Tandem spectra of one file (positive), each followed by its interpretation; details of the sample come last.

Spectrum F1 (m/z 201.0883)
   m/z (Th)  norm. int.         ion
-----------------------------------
    84.0445         100   C4H6NO+
    90.0554          38  C3H8NO2+
Interpretation: The ion is C8H13N2O4+. This scan alone may not settle the call. (p = 0.96). Elutes at 7.0 min. Collision energy 20.
Possible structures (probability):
- 2-[[(2S)-5-oxopyrrolidine-2-carbonyl]amino]propanoic acid, CC(NC(=O)C1CCC(=O)N1)C(=O)O as [M+H]+ 0.35
- r-glutamyl alanine, CC(NC(=O)C(N)CCC(=O)O)C(=O)O as [M+H-H2O]+ 0.09
- none of these 0.56

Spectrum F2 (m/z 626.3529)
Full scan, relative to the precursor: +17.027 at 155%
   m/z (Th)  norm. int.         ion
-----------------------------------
   414.3010         100 C26H40NO3+
   415.3074          38
   432.3137          44 C26H42NO4+
Interpretation: Likely formula C32H51NO11 ([M+H]+, ion C32H52NO11+). Likely class: Steroids and steroid derivatives. (p = 0.95). Elutes at 6.7 min. Collision energy 20.
Possible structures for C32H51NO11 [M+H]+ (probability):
- CC(CCC(=O)NCC(=O)O)C1CCC2C3CCC4CC(OC5OC(C(=O)O)C(O)C(O)C5O)CCC4(C)C3CC(O)C12C (in silico) 0.17
- Glycochenodeoxycholic acid 3-glucuronide, CC(CCC(=O)NCC(=O)O)C1CCC2C3C(O)CC4CC(OC5OC(C(=O)O)C(O)C(O)C5O)CCC4(C)C3CCC12C 0.15
- none of these 0.68

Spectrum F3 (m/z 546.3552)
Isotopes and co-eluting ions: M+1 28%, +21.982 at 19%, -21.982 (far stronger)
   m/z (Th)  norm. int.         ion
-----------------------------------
   104.1078         100  C5H14NO+
   184.0718          73 C5H15NO4P+
   185.0759           5
   487.2778           5 C25H44O7P+ (loss of C3H9N)
   544.3410          87
   546.3560          91 C28H53NO7P+ (precursor)
Interpretation: Likely formula C28H52NO7P ([M+H]+, ion C28H53NO7P+). (p = 0.78). Elutes at 6.8 min. Collision energy 20.

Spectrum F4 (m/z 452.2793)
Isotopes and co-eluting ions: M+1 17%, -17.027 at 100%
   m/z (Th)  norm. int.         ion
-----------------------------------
    67.0546           6     C5H7+
    81.0700          10     C6H9+
    83.0855           7    C6H11+
    95.0863          14    C7H11+
    97.1016           6    C7H13+
    98.9845          17    H4O4P+
   109.1014           8    C8H13+
   121.1001           8    C9H13+
   155.0093          65  C3H8O5P+
   173.0202          19 C3H10O6P+
   245.2261           8   C18H29+
   263.2372          43  C18H31O+
   264.2401           6
   265.2526          11  C18H33O+
   337.2745         100
   338.2775          15
   339.2888          42
   340.2938           7
   417.2400          47 C21H38O6P+ (loss of H2O + NH3)
   418.2430          13
   419.2566          46
   420.2603          11
Interpretation: Best ion formula, uncertain: C21H43NO7P+. (p = 0.73). Elutes at 7.4 min. Collision energy 20.

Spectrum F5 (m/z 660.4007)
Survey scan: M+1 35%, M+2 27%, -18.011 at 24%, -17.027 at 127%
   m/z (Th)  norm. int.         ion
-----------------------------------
   413.3085          56
   431.3148         100 C27H43O4+
   432.3195          39
   467.3367          33 C27H47O6+
   660.3965          85 C33H58NO12+ (precursor)
Interpretation: Likely formula C33H54O12 ([M+NH4]+, ion C33H58NO12+). Likely class: Steroids and steroid derivatives. (p = 0.86). Elutes at 6.7 min. Collision energy 20.

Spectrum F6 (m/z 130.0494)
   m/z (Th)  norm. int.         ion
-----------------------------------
    73.0646          33
    84.0449         100 C4H6NO+ (loss of CH2O2)
Interpretation: The ion is C5H8NO3+. (p = 0.99). Elutes at 7.4 min. Collision energy 20.
Possible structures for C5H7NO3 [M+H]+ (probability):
- 4-hydroxy-2,3-dihydro-1H-pyrrole-2-carboxylic acid, O=C(O)C1CC(O)=CN1 0.05
- Pyroglutamic acid, O=C1CCC(C(=O)O)N1 0.05
- 1-formylazetidine-2-carboxylic acid, O=CN1CCC1C(=O)O 0.04
- none of these 0.86

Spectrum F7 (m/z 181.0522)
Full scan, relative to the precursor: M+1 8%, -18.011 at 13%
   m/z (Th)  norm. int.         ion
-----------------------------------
    69.0339         100    C4H5O+
   133.0310          26 C5H9O2S+ (loss of CH4O2)
   163.0427          22 C6H11O3S+ (loss of H2O)
Interpretation: The ion is C6H13O4S+. This scan alone may not settle the call. (p = 0.97). Elutes at 6.9 min. Collision energy 20.

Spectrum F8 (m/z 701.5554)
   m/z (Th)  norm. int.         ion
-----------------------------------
   184.0722         100 C5H15NO4P+
   185.0762           5
   701.5604          15 C39H78N2O6P+ (precursor)
Interpretation: Likely formula C39H77N2O6P ([M+H]+, ion C39H78N2O6P+). Likely class: Sphingolipids. This scan alone may not settle the call. (p = 0.90). Elutes at 7.4 min. Collision energy 20.

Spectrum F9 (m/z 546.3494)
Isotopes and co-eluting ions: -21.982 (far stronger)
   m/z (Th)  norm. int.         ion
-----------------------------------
   104.1073          58  C5H14NO+
   184.0717          61 C5H15NO4P+
   487.2797          18 C25H44O7P+ (loss of C3H9N)
   544.3408          70
   546.3553         100 C28H53NO7P+ (precursor)
Interpretation: The ion is C28H53NO7P+. (p = 0.99). Elutes at 7.6 min. Collision energy 20.

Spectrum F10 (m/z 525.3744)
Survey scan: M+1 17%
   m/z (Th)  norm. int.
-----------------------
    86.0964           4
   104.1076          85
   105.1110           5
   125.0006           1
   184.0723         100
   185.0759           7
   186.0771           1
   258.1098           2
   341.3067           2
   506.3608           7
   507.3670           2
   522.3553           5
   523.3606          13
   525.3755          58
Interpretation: The ion is C26H55NO7P+. The selected precursor is its M+1 isotope peak. (p = 0.98). Elutes at 7.3 min. Collision energy 20.

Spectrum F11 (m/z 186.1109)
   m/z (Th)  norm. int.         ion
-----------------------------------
   100.0760          68 C5H10NO+ (loss of C4H6O2)
   128.0699         100 C6H10NO2+ (loss of C3H6O)
Interpretation: Likely formula C9H15NO3 ([M+H]+, ion C9H16NO3+). (p = 1.00). Elutes at 6.8 min. Collision energy 20.
Possible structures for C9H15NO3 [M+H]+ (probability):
- CC(=O)CCN1CCCC1C(=O)O (in silico) 0.18
- none of these 0.82

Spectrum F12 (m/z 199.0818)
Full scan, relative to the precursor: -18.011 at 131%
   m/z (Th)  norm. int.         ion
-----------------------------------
   124.0498          46 C5H6N3O+ (loss of C2H5NO2)
   137.0447          38 C5H5N4O+ (loss of C2H6O2)
   157.0714          86 C5H9N4O2+ (loss of C2H2O)
   181.0701         100 C7H9N4O2+ (loss of H2O)
Interpretation: Tentatively 5-Acetylamino-6-amino-3-methyluracil, CC(=O)Nc1c(N)[nH]c(=O)n(C)c1=O (C7H10N4O3, [M+H]+). (p = 0.58). Elutes at 7.3 min. Collision energy 20.
Possible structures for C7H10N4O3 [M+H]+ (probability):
- 5-Acetylamino-6-amino-3-methyluracil, CC(=O)Nc1c(N)[nH]c(=O)n(C)c1=O 0.58
- 6-amino-5[N-methylformylamino]-1-methyluracil, CC(=O)Nc1c(O)nc(=O)n(C)c1N 0.06
- none of these 0.36

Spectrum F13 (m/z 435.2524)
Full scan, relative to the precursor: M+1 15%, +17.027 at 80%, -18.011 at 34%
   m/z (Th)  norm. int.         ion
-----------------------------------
    98.9850          71    H4O4P+
   155.0091          93  C3H8O5P+
   263.2357          51  C18H31O+
   337.2754         100 C21H37O3+ (loss of H3PO4)
   339.2911          46 C21H39O3+ (loss of HO4P)
   419.2531          45
Interpretation: Probably LPA 18:2, C21H39O7P, as [M+H]+. (p = 0.85). Elutes at 7.5 min. Collision energy 20.

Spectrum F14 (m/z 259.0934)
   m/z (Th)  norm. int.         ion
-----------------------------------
    84.0447          43   C4H6NO+
   130.0494         100  C5H8NO3+
   131.0528           7
Interpretation: The ion is C10H15N2O6+. Likely class: Carboxylic acids and derivatives. (p = 1.00). Elutes at 7.5 min. Collision energy 20.

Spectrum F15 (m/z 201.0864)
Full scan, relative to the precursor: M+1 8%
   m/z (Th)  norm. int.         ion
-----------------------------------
    84.0444         100   C4H6NO+
    90.0549          42  C3H8NO2+
Interpretation: The ion is C8H13N2O4+. Likely class: Carboxylic acids and derivatives. (p = 1.00). Elutes at 7.0 min. Collision energy 20.
Possible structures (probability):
- 2-[[(2S)-5-oxopyrrolidine-2-carbonyl]amino]propanoic acid, CC(NC(=O)C1CCC(=O)N1)C(=O)O as [M+H]+ 0.39
- r-glutamyl alanine, CC(NC(=O)C(N)CCC(=O)O)C(=O)O as [M+H-H2O]+ 0.10
- none of these 0.51

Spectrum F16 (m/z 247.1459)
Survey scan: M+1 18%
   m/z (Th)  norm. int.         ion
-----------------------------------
   115.0501          14 C4H7N2O2+
   118.0652          28    C8H8N+
   144.0796          27  C10H10N+
   146.0589         100   C9H8NO+
   147.0620          12
   188.0700          92 C11H10NO2+ (loss of C3H9N)
   189.0730          13
Interpretation: The ion is C14H19N2O2+. This scan alone may not settle the call. (p = 0.93). Elutes at 7.2 min. Collision energy 20.

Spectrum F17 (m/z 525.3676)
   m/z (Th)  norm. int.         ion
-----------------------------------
    86.0970           4   C5H12N+
   104.1075          88  C5H14NO+
   105.1110           7
   124.9992           1
   184.0721         100 C5H15NO4P+
   185.0757           7
   186.0755           1
   258.1102           2
   341.3038           2
   506.3601           8
   507.3661           2
   522.3571           6
   523.3599          13
Interpretation: Best ion formula, uncertain: C25H54N2O7P+. (p = 0.85). Elutes at 7.2 min. Collision energy 20.

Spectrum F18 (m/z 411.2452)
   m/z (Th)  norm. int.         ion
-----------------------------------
   155.0088          77  C3H8O5P+
   313.2734         100 C19H37O3+ (loss of H3PO4)
Interpretation: Probably LPA 16:0, C19H39O7P, as [M+H]+. (p = 0.77). Elutes at 7.3 min. Collision energy 20.

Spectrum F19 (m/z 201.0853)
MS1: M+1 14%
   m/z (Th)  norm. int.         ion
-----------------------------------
    84.0450         100   C4H6NO+
    88.0395          26  C3H6NO2+
    90.0556          69  C3H8NO2+
Interpretation: The ion is C8H13N2O4+. This scan alone may not settle the call. (p = 0.98). Elutes at 6.9 min. Collision energy 20.

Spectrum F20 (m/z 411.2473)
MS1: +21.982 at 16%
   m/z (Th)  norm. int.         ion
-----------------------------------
   155.0097          82  C3H8O5P+
   313.2756         100 C19H37O3+ (loss of H3PO4)
   393.2420          62 C19H38O6P+ (loss of H2O)
Interpretation: Probably LPA 16:0, C19H39O7P, as [M+H]+. (p = 0.73). Elutes at 7.5 min. Collision energy 20.

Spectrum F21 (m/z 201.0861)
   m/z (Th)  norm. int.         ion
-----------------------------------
    84.0451         100   C4H6NO+
    88.0397          42  C3H6NO2+
    90.0548          47  C3H8NO2+
Interpretation: Likely formula C8H12N2O4 ([M+H]+, ion C8H13N2O4+). This scan alone may not settle the call. (p = 0.71). Elutes at 6.8 min. Collision energy 20.

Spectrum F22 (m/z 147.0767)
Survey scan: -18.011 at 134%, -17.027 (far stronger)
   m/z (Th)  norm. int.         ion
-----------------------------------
    84.0448         100 C4H6NO+ (loss of CH5NO2)
   130.0489          58 C5H8NO3+ (loss of NH3)
Interpretation: The ion is C5H11N2O3+. May be an in-source fragment. (p = 1.00). Elutes at 7.5 min. Collision energy 20.

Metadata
Organism or sample type: Homo sapiens
Acquired on: Bruker Impact II QqTOF
Method: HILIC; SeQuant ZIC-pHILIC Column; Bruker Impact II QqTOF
Clinical group: compensated NAFLD-related cirrhosis
Material: serum
This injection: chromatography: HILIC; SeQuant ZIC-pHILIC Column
Study: Cirrhosis-related metabolomics study
